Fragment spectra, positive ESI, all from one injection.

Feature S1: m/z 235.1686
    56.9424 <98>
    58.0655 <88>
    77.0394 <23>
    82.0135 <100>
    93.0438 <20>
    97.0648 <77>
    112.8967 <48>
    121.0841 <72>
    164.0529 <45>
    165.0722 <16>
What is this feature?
Fragments with one fitting formula: 97.0648 C6H9O+, 58.0655 C3H8N+. No formula scored well. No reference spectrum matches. tR 266 s.

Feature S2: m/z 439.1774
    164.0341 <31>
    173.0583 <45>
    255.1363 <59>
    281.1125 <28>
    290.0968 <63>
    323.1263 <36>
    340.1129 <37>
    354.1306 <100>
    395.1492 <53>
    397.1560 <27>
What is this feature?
No formula scored well. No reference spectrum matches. tR 322 s.

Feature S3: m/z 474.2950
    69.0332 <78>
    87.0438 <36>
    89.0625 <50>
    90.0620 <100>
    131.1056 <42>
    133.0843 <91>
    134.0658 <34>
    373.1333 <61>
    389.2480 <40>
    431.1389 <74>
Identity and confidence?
Fragments with one fitting formula: 87.0438 C4H7O2+, 69.0332 C4H5O+. No formula scored well. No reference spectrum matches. tR 243 s.

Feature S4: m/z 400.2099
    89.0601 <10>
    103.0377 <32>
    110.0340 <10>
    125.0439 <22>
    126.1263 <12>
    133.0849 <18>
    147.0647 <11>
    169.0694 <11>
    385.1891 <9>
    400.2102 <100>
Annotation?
Fragments with one fitting formula: 89.0601 C4H9O2+. No formula scored well. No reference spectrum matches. tR 288 s.

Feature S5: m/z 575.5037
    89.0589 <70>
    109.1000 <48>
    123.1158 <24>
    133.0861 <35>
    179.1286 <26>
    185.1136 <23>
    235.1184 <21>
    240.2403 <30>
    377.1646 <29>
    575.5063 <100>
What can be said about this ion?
Ion formula probably C37H67O4+. tR 311 s.

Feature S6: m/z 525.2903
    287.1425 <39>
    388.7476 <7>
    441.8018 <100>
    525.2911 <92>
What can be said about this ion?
Ion formula probably C22H46NaO12+. Another ion of the same compound would help confirm this. tR 143 s.

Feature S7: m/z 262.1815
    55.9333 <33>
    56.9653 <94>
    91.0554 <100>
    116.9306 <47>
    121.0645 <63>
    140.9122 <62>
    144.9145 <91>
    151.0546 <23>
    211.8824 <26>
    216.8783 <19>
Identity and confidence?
Fragments with one fitting formula: 121.0645 C8H9O+. No formula scored well. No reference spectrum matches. tR 148 s.

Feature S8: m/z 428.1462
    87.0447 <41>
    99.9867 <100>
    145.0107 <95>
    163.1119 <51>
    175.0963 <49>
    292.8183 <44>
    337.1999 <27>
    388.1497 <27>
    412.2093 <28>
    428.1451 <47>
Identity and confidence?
Fragments with one fitting formula: 163.1119 C11H15O+. No formula scored well. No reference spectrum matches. tR 276 s.

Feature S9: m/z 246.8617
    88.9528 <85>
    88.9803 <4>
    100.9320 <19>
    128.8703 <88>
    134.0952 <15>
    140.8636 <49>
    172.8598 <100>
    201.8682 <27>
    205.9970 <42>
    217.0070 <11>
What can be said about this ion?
Likely inorganic or metal-containing ion. Confidence 0.65. tR 84 s.

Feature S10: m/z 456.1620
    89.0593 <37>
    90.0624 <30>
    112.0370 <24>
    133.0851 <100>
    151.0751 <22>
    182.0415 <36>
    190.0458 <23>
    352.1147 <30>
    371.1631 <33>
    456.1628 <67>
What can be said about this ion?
Fragments with one fitting formula: 89.0593 C4H9O2+. No formula scored well. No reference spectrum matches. tR 297 s.

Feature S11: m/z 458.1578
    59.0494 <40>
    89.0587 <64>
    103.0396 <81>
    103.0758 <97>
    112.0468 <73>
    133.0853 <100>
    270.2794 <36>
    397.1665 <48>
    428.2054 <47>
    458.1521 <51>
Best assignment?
Fragments with one fitting formula: 103.0758 C5H11O2+, 59.0494 C3H7O+. No formula scored well. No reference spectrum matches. tR 310 s.

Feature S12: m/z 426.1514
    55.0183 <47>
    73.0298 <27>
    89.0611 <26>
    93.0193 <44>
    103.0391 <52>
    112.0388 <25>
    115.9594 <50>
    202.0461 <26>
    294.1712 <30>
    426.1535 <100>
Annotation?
Fragments with one fitting formula: 112.0388 C5H6NO2+, 103.0391 C4H7O3+, 55.0183 C3H3O+. No formula scored well. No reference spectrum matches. tR 278 s.

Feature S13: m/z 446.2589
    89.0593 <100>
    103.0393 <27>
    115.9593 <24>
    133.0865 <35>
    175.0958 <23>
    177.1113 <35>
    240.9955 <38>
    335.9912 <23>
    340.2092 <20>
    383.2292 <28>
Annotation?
Fragments with one fitting formula: 103.0393 C4H7O3+, 89.0593 C4H9O2+. No formula scored well. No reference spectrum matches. tR 222 s.

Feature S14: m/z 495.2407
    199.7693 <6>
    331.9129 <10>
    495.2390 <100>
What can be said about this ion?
Ion formula probably C20H40NaO12+. Another ion of the same compound would help confirm this. tR 155 s.

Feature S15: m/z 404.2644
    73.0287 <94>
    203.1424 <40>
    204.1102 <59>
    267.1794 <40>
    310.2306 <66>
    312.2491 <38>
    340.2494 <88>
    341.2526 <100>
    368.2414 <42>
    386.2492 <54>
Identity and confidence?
Fragments with one fitting formula: 73.0287 C3H5O2+. No formula scored well. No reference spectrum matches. tR 262 s.

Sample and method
Organism or sample type: Tolypocladium inflatum
MS platform: 6545 Q-TOF LC/MS
Preparation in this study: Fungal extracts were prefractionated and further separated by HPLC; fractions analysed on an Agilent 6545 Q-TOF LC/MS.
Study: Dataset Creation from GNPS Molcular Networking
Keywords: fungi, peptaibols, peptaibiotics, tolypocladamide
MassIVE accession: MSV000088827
